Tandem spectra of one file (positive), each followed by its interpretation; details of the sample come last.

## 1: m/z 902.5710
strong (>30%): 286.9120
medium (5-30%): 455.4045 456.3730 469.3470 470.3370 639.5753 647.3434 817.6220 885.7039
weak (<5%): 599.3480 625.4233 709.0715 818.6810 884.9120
Best ion formula, uncertain: C47H85NO13P+. Another ion of the same compound would help confirm this. Some main peaks are unassigned, so the spectrum may be mixed. tR 2735 s.

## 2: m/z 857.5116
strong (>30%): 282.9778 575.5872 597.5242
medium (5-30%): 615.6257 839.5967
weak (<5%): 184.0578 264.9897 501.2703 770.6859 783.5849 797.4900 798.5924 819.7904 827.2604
Ion C43H79NaO13P+, likely [M+Na]+ of C43H79O13P; structure open. Likely class: Glycerophospholipids. A better scan would help confirm this. (p = 0.71). tR 2670 s.

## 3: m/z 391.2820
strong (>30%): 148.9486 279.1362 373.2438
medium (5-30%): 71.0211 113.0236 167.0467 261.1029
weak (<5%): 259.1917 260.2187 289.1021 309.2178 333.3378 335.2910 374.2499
Best ion formula, uncertain: C24H39O4+. Some main peaks are unassigned, so the spectrum may be mixed. tR 2713 s.

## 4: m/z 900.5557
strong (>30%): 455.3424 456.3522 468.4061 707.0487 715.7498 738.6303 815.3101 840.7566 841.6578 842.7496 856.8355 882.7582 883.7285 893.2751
Best ion formula, uncertain: C47H83NO13P+. Another ion of the same compound would help confirm this. tR 2614 s.

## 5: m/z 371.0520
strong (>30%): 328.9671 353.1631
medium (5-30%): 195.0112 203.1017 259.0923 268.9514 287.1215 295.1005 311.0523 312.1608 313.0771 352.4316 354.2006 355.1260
Reads as metal adduct ion. A better scan would help confirm this. (p = 0.76). tR 2658 s.

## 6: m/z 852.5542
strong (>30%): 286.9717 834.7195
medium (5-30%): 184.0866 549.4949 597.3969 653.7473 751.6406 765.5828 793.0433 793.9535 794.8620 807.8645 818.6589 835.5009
Best ion formula, uncertain: C43H83NO13P+. Another ion of the same compound would help confirm this. tR 2650 s.

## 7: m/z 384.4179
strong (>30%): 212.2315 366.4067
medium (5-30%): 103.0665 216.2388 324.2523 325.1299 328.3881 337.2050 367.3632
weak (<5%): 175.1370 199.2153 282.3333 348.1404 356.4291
Best ion formula, uncertain: C25H54NO+. Some main peaks are unassigned, so the spectrum may be mixed. tR 2647 s.

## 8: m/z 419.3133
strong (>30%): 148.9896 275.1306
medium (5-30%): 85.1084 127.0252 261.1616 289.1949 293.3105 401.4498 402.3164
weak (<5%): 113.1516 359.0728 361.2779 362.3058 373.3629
Composition C26H43O4+; not identified further. A better scan would help confirm this. Some main peaks are unassigned, so the spectrum may be mixed. tR 2638 s.

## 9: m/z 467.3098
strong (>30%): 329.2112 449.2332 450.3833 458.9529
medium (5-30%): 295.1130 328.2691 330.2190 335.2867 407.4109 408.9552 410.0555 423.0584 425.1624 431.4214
Best ion formula, uncertain: C28H44NaO4+. Another ion of the same compound would help confirm this. tR 2661 s.

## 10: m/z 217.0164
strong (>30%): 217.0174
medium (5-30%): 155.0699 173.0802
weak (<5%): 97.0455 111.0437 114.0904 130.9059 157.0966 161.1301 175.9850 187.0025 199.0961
Low-mass fragments fit 111.0437 C6H7O2+. tR 2746 s.

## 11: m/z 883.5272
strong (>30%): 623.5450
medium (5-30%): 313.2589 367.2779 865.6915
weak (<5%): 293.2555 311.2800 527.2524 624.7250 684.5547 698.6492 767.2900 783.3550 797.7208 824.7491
Composition C47H80O13P+; not identified further. A better scan would help confirm this. tR 2626 s.

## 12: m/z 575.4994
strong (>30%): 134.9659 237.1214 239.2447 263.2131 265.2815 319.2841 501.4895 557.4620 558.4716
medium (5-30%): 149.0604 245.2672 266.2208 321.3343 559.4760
Composition C37H67O4+; not identified further. A better scan would help confirm this. tR 2701 s.

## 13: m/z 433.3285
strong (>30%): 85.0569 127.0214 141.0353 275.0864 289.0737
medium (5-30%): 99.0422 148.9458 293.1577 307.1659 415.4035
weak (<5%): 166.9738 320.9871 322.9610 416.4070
Best ion formula, uncertain: C27H45O4+. A better scan would help confirm this. Some main peaks are unassigned, so the spectrum may be mixed. tR 2655 s.

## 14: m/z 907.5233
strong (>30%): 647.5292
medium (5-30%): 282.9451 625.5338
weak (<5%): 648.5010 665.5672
Ion C47H81NaO13P+, likely [M+Na]+ of C47H81O13P; structure open. Likely class: Glycerophospholipids. A better scan would help confirm this. (p = 0.88). tR 2741 s.

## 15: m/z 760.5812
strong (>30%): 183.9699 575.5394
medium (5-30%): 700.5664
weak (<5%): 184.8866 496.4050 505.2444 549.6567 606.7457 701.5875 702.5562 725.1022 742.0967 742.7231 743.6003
Composition C42H83NO8P+; not identified further. A better scan would help confirm this. Some main peaks are unassigned, so the spectrum may be mixed. tR 2745 s.

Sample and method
Organism or sample type: Homo sapiens
MS platform: LTQ Orbitrap Velos
Study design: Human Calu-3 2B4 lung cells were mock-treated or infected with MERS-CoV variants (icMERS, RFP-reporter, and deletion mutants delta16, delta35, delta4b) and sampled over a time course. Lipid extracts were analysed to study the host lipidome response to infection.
Run details: time: 0 hours; treatment: MERS-CoV delta35 mutant infection; method: lipidomics, positive mode; material: Calu-3 2B4 cells
Dataset: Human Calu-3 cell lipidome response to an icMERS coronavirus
